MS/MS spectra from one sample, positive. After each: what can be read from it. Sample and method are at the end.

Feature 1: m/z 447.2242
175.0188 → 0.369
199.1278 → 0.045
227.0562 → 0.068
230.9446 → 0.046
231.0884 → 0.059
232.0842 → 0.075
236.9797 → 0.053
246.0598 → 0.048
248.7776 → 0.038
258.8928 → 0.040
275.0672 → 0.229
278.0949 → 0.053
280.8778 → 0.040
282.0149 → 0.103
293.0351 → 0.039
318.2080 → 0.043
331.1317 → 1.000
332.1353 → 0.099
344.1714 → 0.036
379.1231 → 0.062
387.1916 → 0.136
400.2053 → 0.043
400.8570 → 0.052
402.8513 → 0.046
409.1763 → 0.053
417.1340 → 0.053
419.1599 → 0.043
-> No annotation. Elutes at 5.7 min.

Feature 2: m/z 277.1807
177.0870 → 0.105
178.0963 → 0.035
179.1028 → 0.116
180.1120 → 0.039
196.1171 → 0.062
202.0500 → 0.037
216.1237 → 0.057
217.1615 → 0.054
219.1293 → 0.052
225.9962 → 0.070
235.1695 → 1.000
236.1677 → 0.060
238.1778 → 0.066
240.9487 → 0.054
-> Tentative composition C17H25O3+. A better scan would help confirm this. Elutes at 6.8 min.
Annotated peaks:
- m/z 235.1695 C15H23O2+ (loss of C2H2O)

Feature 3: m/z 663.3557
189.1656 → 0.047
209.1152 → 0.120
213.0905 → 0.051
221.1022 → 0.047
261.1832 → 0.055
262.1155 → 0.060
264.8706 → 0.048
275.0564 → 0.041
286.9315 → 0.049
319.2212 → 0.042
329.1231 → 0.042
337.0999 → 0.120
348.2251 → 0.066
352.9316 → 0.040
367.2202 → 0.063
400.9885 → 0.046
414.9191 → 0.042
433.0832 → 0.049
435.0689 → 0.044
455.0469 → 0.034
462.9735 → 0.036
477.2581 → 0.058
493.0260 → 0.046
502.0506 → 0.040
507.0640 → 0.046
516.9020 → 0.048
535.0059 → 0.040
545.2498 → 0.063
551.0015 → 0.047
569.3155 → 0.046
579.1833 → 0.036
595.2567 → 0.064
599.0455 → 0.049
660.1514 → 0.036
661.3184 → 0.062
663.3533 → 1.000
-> Tentative composition C30H56NaO14+. This ion alone may not settle the call. Elutes at 6.1 min.

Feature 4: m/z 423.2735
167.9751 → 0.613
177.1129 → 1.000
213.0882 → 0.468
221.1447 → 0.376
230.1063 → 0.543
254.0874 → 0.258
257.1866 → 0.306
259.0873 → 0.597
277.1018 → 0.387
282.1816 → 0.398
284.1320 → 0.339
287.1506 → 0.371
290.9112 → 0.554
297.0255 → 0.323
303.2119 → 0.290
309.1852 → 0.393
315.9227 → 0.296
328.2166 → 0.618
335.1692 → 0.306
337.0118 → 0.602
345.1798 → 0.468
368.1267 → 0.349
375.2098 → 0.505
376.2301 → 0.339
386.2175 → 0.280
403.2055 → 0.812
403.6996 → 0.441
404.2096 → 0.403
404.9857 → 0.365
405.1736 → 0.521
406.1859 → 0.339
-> Tentative composition C24H39O6+. Some main peaks are unassigned, so the spectrum may be mixed. Elutes at 3.7 min.

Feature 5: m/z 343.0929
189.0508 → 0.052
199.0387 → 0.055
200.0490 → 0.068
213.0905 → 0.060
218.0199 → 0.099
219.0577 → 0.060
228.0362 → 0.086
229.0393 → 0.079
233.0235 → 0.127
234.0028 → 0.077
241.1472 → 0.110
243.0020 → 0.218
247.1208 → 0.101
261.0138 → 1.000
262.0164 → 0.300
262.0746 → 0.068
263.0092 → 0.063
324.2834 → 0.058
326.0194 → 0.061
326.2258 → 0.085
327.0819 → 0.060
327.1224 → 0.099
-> Formula candidates: C17H15N2O6+ (score 0.13, explains 48%). Elutes at 6.2 min.

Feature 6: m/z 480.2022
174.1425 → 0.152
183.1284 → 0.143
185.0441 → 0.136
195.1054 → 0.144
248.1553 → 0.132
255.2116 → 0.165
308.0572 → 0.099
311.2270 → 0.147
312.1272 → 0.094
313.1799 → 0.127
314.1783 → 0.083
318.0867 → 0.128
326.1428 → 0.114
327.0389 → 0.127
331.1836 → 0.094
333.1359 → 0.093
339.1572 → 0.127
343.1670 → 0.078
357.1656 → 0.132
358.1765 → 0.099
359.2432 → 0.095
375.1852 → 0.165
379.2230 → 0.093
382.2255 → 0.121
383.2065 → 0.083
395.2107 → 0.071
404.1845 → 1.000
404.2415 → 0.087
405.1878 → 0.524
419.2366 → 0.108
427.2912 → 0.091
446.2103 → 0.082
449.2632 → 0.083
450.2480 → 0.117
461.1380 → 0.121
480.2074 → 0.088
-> Losses from the precursor: H3PO4 to 382.2255. Formula candidates: C22H35NNaO7S+ (score 0.08, explains 70%). Elutes at 7.2 min.

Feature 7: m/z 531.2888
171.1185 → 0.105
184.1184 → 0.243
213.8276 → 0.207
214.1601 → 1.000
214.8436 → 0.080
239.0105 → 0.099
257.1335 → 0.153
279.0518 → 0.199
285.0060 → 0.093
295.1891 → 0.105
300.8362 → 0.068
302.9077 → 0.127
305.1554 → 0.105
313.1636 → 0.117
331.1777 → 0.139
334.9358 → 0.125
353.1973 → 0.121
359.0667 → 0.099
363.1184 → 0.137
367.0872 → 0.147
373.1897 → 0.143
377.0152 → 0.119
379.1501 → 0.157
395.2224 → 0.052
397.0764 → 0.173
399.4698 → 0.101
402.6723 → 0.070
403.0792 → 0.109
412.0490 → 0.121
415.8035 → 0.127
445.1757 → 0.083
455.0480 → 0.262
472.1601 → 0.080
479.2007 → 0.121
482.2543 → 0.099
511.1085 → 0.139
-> Tentative composition C25H43N2O10+. This ion alone may not settle the call. Elutes at 5.7 min.

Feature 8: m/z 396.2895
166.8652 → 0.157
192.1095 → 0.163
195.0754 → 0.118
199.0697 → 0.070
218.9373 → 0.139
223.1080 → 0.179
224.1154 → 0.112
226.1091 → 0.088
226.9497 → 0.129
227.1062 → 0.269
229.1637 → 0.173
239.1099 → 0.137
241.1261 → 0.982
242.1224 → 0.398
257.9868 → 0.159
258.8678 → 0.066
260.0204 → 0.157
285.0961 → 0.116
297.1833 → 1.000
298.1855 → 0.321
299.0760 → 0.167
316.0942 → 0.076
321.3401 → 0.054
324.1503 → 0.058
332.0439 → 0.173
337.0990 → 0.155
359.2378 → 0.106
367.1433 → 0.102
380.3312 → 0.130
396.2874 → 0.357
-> Tentative composition C26H38NO2+. Some main peaks are unassigned, so the spectrum may be mixed. Elutes at 5.5 min.

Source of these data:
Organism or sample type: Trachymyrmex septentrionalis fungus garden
Instrument: maXis
Study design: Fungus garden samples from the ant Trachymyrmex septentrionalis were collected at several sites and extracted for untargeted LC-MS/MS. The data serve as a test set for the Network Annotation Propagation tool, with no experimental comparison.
This injection: method: C18 reversed phase, ESI, maXis Q-TOF; extract: dichloromethane/methanol; material: fungus garden
Data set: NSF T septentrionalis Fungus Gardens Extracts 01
